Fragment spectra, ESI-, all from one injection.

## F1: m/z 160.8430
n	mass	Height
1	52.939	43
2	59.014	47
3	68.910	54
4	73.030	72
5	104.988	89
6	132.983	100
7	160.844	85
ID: Likely inorganic or metal-containing ion. This scan alone may not settle the call. (p = 0.78) The spectrum may be mixed. RT 15.5 min. Energy setting: 53.

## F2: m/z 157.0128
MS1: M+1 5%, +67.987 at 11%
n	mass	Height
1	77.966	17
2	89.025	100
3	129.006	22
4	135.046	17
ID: Ion formula probably C5H2N4NaO-. This ion alone may not settle the call. Much of the strong signal is not assigned to this ion. RT 15.5 min. Energy setting: 53.

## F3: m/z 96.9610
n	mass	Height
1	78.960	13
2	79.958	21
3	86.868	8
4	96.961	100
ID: Likely inorganic or metal-containing ion. This scan alone may not settle the call. (p = 0.78). RT 15.6 min. Energy setting: 53.

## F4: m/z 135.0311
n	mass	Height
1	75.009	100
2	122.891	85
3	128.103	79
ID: Ion formula probably C5H3N4O-. The spectrum may be mixed. RT 15.6 min. Energy setting: 53.

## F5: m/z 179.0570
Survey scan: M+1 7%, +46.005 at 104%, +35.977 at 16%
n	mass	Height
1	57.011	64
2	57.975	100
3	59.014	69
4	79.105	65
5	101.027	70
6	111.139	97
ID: Ion formula probably C7H7N4O2-. Much of the strong signal is not assigned to this ion. RT 15.6 min. Energy setting: 53.

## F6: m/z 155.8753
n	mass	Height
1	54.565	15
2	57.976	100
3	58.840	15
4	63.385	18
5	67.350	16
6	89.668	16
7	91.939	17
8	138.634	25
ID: Likely inorganic or metal-containing ion. This scan alone may not settle the call. (p = 0.78). RT 15.7 min. Energy setting: 53.

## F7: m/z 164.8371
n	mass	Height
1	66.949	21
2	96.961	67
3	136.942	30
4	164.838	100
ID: Likely inorganic or metal-containing ion. This scan alone may not settle the call. (p = 0.78) The spectrum may be mixed. RT 15.7 min. Energy setting: 53.

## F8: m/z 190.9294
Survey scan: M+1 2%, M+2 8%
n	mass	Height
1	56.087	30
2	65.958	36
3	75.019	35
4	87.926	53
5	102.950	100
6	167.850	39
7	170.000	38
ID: Likely inorganic or metal-containing ion. (p = 0.65). RT 15.8 min. Energy setting: 53.

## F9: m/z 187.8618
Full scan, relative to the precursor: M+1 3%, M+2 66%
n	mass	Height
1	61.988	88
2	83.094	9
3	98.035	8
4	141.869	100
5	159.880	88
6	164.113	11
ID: Likely inorganic or metal-containing ion. (p = 0.80). RT 15.8 min. Energy setting: 53.

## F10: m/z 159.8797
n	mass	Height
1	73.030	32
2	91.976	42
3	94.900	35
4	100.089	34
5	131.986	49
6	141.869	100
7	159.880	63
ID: Likely inorganic or metal-containing ion. (p = 0.65). RT 15.8 min. Energy setting: 53.

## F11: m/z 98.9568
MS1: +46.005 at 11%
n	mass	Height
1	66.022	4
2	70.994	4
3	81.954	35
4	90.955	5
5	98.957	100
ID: Likely inorganic or metal-containing ion. (p = 0.65). RT 15.8 min. Energy setting: 53.

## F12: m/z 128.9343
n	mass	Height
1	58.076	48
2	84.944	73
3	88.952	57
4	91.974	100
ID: Likely inorganic or metal-containing ion. (p = 0.65) The spectrum may be mixed. RT 15.8 min. Energy setting: 53.

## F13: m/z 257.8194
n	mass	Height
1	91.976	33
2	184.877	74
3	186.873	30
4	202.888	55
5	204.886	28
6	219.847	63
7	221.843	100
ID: Likely inorganic or metal-containing ion. (p = 0.80). RT 15.8 min. Energy setting: 53.

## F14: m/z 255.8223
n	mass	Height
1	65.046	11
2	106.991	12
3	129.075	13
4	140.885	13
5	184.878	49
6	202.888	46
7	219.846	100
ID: Likely inorganic or metal-containing ion. (p = 0.80). RT 15.8 min. Energy setting: 53.

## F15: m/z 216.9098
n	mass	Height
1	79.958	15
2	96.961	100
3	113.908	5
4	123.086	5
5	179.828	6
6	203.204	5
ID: Likely inorganic or metal-containing ion. (p = 0.65). RT 15.9 min. Energy setting: 53.

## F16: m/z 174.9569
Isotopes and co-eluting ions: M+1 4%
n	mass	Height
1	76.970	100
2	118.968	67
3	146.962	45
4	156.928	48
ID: Likely inorganic or metal-containing ion. (p = 0.80). RT 15.9 min. Energy setting: 53.

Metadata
Sample origin: Rattus norvegicus
MS platform: Thermo Q Exactive Orbitrap
Study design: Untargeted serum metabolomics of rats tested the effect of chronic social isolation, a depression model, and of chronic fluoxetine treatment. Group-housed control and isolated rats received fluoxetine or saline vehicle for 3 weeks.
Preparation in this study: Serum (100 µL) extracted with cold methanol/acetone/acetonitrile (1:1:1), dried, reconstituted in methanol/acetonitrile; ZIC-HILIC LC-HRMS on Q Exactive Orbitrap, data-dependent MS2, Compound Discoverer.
Run details: material: serum; treatment: vehicle (saline); health: chronic social isolation (depression model); time: 3 weeks treatment
Data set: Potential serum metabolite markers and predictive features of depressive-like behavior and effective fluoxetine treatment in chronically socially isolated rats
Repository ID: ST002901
